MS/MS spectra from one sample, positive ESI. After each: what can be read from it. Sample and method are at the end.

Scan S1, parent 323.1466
95.086 8 C7H11+
97.066 17 C6H9O+
109.065 16 C7H9O+
109.102 9 C8H13+
111.081 8 C7H11O+
121.101 9
123.042 13
123.081 30
137.058 26
137.096 10
172.990 8
179.107 9 C11H15O2+ loss of C4H9NaO4
193.084 30 C9H14NaO3+ loss of C6H10O3
209.077 9
235.130 13
263.126 10 C13H20NaO4+ loss of C2H4O2
265.106 14 C12H18NaO5+ loss of C3H6O
323.146 100 C15H24NaO6+ precursor
-> C15H24NaO6+; most likely C15H24O6 as [M+Na]+. No structure assigned. (p = 0.87). It comes off at 314 s.

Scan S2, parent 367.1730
95.086 11 C7H11+
97.065 9 C6H9O+
107.086 9 C8H11+
109.065 9 C7H9O+
109.101 9 C8H13+
111.081 7 C7H11O+
113.060 8 C6H9O2+
121.063 7 C6H10NaO+
121.102 8
123.042 57
123.081 34
137.057 67
177.089 8 C9H14NaO2+ loss of C8H14O5
179.068 13 C8H12NaO3+ loss of C9H16O4
193.083 9
237.110 100 C11H18NaO4+ loss of C6H10O3
293.137 14 C14H22NaO5+ loss of C3H6O2
367.173 44 C17H28NaO7+ precursor
-> Tentative composition C17H28NaO7+. (p = 0.76). It comes off at 316 s.

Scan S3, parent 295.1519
95.086 16 C7H11+
97.065 17 C6H9O+ loss of C8H15NaO4
99.045 13 C5H7O2+ loss of C9H17NaO3
107.086 11 C8H11+ loss of C6H13NaO5
109.101 14 C8H13+ loss of C6H11NaO5
121.102 14
123.042 34
123.081 46
137.058 10
137.096 15
179.068 10 C8H12NaO3+ loss of C6H12O2
179.106 11 C9H16NaO2+ loss of C5H8O3
181.084 14 C8H14NaO3+ loss of C6H10O2
195.100 14 C9H16NaO3+ loss of C5H8O2
235.131 17 C12H20NaO3+ loss of C2H4O2
237.111 27 C11H18NaO4+ loss of C3H6O
254.023 31
295.152 100 C14H24NaO5+ precursor
-> C14H24NaO5+; most likely C14H24O5 as [M+Na]+. No structure assigned. (p = 0.73). It comes off at 317 s.

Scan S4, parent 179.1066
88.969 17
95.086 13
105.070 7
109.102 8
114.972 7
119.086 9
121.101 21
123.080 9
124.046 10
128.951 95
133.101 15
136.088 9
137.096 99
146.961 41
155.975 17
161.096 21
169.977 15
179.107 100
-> C11H15O2+; most likely C11H14O2 as [M+H]+. No structure assigned. It comes off at 317 s.

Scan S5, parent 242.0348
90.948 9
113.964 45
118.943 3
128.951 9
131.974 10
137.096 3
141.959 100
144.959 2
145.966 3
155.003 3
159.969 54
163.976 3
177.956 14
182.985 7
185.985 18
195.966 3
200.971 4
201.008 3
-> Reads as inorganic or metal-containing ion. (p = 0.80). It comes off at 321 s.

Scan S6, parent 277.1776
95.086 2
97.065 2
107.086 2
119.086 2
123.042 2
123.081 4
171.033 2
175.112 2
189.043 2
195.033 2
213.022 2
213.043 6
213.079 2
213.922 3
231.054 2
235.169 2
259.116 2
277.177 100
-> Ion formula C15H26NaO3+; adduct and structure open. This ion alone may not settle the call. It comes off at 324 s.

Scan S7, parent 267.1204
95.086 12 C7H11+ loss of C5H9NaO5
97.065 14 C6H9O+ loss of C6H11NaO4
109.065 21 C7H9O+ loss of C5H11NaO4
109.101 15 C8H13+ loss of C4H7NaO5
113.060 14 C6H9O2+ loss of C6H11NaO3
121.102 16
123.081 43
137.058 19
137.096 9
151.112 8 C10H15O+ loss of C2H5NaO4
169.086 18 C9H13O3+ loss of C3H7NaO2
172.990 10
179.105 13 C9H16NaO2+ loss of C3H4O3
193.083 9
209.078 28 C9H14NaO4+ loss of C3H6O
209.117 16 C12H17O3+ loss of H3NaO2
249.185 9
267.120 100 C12H20NaO5+ precursor
-> C12H20NaO5+; most likely C12H20O5 as [M+Na]+. No structure assigned. (p = 0.79). It comes off at 328 s.

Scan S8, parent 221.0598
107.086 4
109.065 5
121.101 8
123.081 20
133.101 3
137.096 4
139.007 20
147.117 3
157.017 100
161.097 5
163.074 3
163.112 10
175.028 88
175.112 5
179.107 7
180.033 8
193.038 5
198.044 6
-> No confident match or formula. It comes off at 330 s.

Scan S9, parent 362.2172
79.055 15 C6H7+
81.071 14 C6H9+
83.050 13 C5H7O+
93.070 15 C7H9+
95.050 19 C6H7O+
95.086 27 C7H11+
97.065 100 C6H9O+
99.045 93 C5H7O2+
101.060 37 C5H9O2+
109.065 16 C7H9O+
109.102 14 C8H13+
111.081 35 C7H11O+
113.060 58 C6H9O2+
115.076 26 C6H11O2+
123.081 41
131.071 13 C6H11O3+
137.096 19
157.086 17 C8H13O3+
-> C17H32NO7+; most likely C17H28O7 as [M+NH4]+. No structure assigned. (p = 0.83). It comes off at 331 s.

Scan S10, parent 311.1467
95.086 20 C7H11+
97.065 37 C6H9O+
99.045 26 C5H7O2+
101.060 15 C5H9O2+
107.086 23 C8H11+
109.065 16 C7H9O+
109.102 23 C8H13+
111.081 23 C7H11O+
113.060 22 C6H9O2+ loss of C8H15NaO4
121.101 18
123.042 73
123.081 74
137.057 34
137.096 22
181.084 56 C8H14NaO3+ loss of C6H10O3
195.099 21 C9H16NaO3+ loss of C5H8O3
237.110 43 C11H18NaO4+ loss of C3H6O2
311.147 100 C14H24NaO6+ precursor
-> Tentative composition C14H24NaO6+. (p = 0.71). It comes off at 332 s.

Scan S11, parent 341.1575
95.086 22 C7H11+
97.065 57 C6H9O+
99.045 20 C5H7O2+
107.086 14 C8H11+
109.065 19 C7H9O+
109.101 18 C8H13+
111.081 16 C7H11O+
113.060 24 C6H9O2+
121.101 23
123.042 32
123.081 48
137.058 32
137.096 26
169.086 15 C9H13O3+ loss of C6H13NaO4
183.063 18 C7H12NaO4+ loss of C8H14O3
209.079 36 C9H14NaO4+ loss of C6H12O3
211.095 17 C9H16NaO4+ loss of C6H10O3
341.157 100 C15H26NaO7+ precursor
-> C15H26NaO7+; most likely C15H26O7 as [M+Na]+. No structure assigned. (p = 0.74). It comes off at 333 s.

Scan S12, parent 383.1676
95.086 14 C7H11+
97.065 18 C6H9O+
99.045 8 C5H7O2+
109.065 8 C7H9O+
109.102 9 C8H13+
121.063 18 C6H10NaO+
121.101 10
123.042 100
123.081 29
135.079 12 C7H12NaO+
137.057 92
137.096 10
139.075 9 C8H11O2+
151.073 27 C7H12NaO2+
169.086 10 C9H13O3+
179.068 21 C8H12NaO3+
181.084 8 C8H14NaO3+
253.105 59 C11H18NaO5+ loss of C6H10O3
-> Tentative composition C17H28NaO8+. (p = 0.76). It comes off at 333 s.

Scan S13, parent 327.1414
95.086 16 C7H11+
97.065 34 C6H9O+
98.985 29
99.045 15 C5H7O2+
107.086 14 C8H11+
109.065 16 C7H9O+
109.102 15 C8H13+
111.081 18 C7H11O+
113.060 15 C6H9O2+
121.102 15
123.042 51
123.081 40
125.021 11 C4H6NaO3+
137.057 78
139.076 10 C8H11O2+ loss of C6H13NaO5
197.078 100 C8H14NaO4+ loss of C6H10O3
253.105 22 C11H18NaO5+ loss of C3H6O2
327.141 37 C14H24NaO7+ precursor
-> C14H24NaO7+; most likely C14H24O7 as [M+Na]+. No structure assigned. (p = 0.74). It comes off at 335 s.

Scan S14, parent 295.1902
83.086 17 C6H11+
85.029 62 C4H5O2+
95.086 20 C7H11+
97.065 20 C6H9O+ loss of C11H18O3
101.024 24 C4H5O3+ loss of C13H22O
109.102 22 C8H13+ loss of C9H14O4
121.101 20
123.042 33
123.081 47
137.096 17
139.112 22 C9H15O+ loss of C8H12O3
175.112 29 C12H15O+ loss of C5H12O3
193.122 27 C12H17O2+ loss of C5H10O2
221.117 100 C13H17O3+ loss of C4H10O
237.110 34
239.128 20 C13H19O4+ loss of C4H8
254.023 34
295.190 49 C17H27O4+ precursor
-> Ion formula C17H27O4+; adduct and structure open. This scan alone may not settle the call. (p = 0.97). It comes off at 339 s.

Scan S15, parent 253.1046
97.065 9 C6H9O+ loss of C5H9NaO4
107.086 12 C8H11+ loss of C3H7NaO5
109.102 10 C8H13+ loss of C3H5NaO5
111.081 12 C7H11O+ loss of C4H7NaO4
121.101 9
123.042 100
123.081 28
125.097 9 C8H13O+ loss of C3H5NaO4
137.058 43
137.096 10
153.091 10 C9H13O2+ loss of C2H5NaO3
175.111 9
179.068 20 C8H12NaO3+ loss of C3H6O2
193.123 10
195.101 21
207.016 9
212.022 8
253.105 46 C11H18NaO5+ precursor
-> Tentative composition C11H18NaO5+. (p = 0.56). It comes off at 340 s.

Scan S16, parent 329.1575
95.086 11 C7H11+
97.065 29 C6H9O+
98.985 12
99.044 14 C5H7O2+
101.060 15 C5H9O2+
109.065 9 C7H9O+
109.102 10 C8H13+
111.081 9 C7H11O+
113.060 12 C6H9O2+
121.101 10
123.042 15
123.081 20
137.058 22
181.085 9 C8H14NaO3+ loss of C6H12O4
183.063 21 C7H12NaO4+ loss of C7H14O3
197.079 15 C8H14NaO4+ loss of C6H12O3
255.121 39 C11H20NaO5+ loss of C3H6O2
329.157 100 C14H26NaO7+ precursor
-> Tentative composition C14H26NaO7+. This ion alone may not settle the call. (p = 0.65). It comes off at 340 s.

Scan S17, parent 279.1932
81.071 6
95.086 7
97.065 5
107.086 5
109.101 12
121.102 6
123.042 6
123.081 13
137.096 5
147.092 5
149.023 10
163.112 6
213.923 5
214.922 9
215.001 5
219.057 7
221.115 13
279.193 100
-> Small ions: 109.101 C8H13+, 97.065 C6H9O+, 95.086 C7H11+, 81.071 C6H9+. It comes off at 340 s.

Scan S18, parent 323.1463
95.086 9 C7H11+
97.065 12 C6H9O+
109.065 9 C7H9O+
109.102 8 C8H13+
111.044 7 C6H7O2+
121.102 7
123.042 9
123.081 28
137.058 17
137.096 13
175.111 6
193.084 20 C9H14NaO3+ loss of C6H10O3
209.078 8 C9H14NaO4+ loss of C6H10O2
235.131 9 C12H20NaO3+ loss of C3H4O3
263.126 6 C13H20NaO4+ loss of C2H4O2
265.104 14
305.211 9
323.147 100 C15H24NaO6+ precursor
-> C15H24NaO6+; most likely C15H24O6 as [M+Na]+. No structure assigned. (p = 0.88). It comes off at 350 s.

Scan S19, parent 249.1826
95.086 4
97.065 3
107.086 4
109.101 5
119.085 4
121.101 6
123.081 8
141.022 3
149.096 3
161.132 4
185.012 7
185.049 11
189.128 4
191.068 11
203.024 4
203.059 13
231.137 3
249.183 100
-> Ion formula C14H26NaO2+; adduct and structure open. This ion alone may not settle the call. It comes off at 350 s.

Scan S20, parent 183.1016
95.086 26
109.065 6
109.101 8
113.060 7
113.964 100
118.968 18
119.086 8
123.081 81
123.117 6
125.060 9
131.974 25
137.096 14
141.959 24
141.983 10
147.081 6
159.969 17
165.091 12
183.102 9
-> C10H15O3+; most likely C10H14O3 as [M+H]+. No structure assigned. Some main peaks are unassigned, so the spectrum may be mixed. It comes off at 352 s.

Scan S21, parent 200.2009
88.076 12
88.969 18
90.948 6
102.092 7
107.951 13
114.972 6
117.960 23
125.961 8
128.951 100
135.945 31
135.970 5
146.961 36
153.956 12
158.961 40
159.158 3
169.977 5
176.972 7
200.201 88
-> Tentative composition C12H26NO+. Some main peaks are unassigned, so the spectrum may be mixed. It comes off at 356 s.

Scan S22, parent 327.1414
95.086 18 C7H11+
97.065 24 C6H9O+
99.045 19 C5H7O2+
101.060 12 C5H9O2+
107.086 13 C8H11+
109.065 19 C7H9O+
109.102 15 C8H13+
111.081 16 C7H11O+
113.060 17 C6H9O2+
121.102 12
123.042 46
123.081 41
137.057 84
137.096 12
139.075 12 C8H11O2+ loss of C6H13NaO5
197.079 100 C8H14NaO4+ loss of C6H10O3
253.105 20 C11H18NaO5+ loss of C3H6O2
327.141 38 C14H24NaO7+ precursor
-> C14H24NaO7+; most likely C14H24O7 as [M+Na]+. No structure assigned. (p = 0.74). It comes off at 361 s.

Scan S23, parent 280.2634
81.071 74 C6H9+ loss of C12H25NO
83.086 45 C6H11+ loss of C12H23NO
95.086 100 C7H11+ loss of C11H23NO
97.102 37 C7H13+ loss of C11H21NO
107.086 22 C8H11+ loss of C10H23NO
109.102 60 C8H13+ loss of C10H21NO
119.086 23 C9H11+ loss of C9H23NO
121.101 28
123.117 29
133.101 38 C10H13+ loss of C8H21NO
135.117 29 C10H15+ loss of C8H19NO
147.117 25 C11H15+ loss of C7H19NO
161.132 24
175.148 20
239.089 27
245.226 78 C18H29+ loss of H2O + NH3
263.237 74 C18H31O+ loss of NH3
280.263 69 C18H34NO+ precursor
-> Probably FA 18:2 amide, C18H33NO, as [M+H]+. (p = 0.78). It comes off at 363 s.

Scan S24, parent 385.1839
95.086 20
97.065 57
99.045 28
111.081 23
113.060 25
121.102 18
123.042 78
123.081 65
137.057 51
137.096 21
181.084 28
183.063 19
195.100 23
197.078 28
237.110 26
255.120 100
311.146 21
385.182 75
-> Small ions: 113.060 C6H9O2+, 111.081 C7H11O+, 99.045 C5H7O2+, 97.065 C6H9O+, 95.086 C7H11+. Formula candidates: C17H30NaO8+ (91% of fragment height). It comes off at 365 s.

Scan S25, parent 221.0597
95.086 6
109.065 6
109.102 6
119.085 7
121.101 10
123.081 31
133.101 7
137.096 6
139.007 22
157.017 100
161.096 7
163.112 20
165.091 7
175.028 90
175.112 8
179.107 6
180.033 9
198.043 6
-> Small ions: 109.102 C8H13+, 109.065 C7H9O+, 95.086 C7H11+. It comes off at 371 s.

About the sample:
MS platform: Q Exactive
Study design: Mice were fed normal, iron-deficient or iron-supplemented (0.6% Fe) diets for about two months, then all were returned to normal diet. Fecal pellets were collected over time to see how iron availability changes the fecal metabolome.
This injection: method: C18 reverse phase, ESI positive, Q Exactive, microflow; run type: blank
Data set: 09182020 Mouse diet study microflow
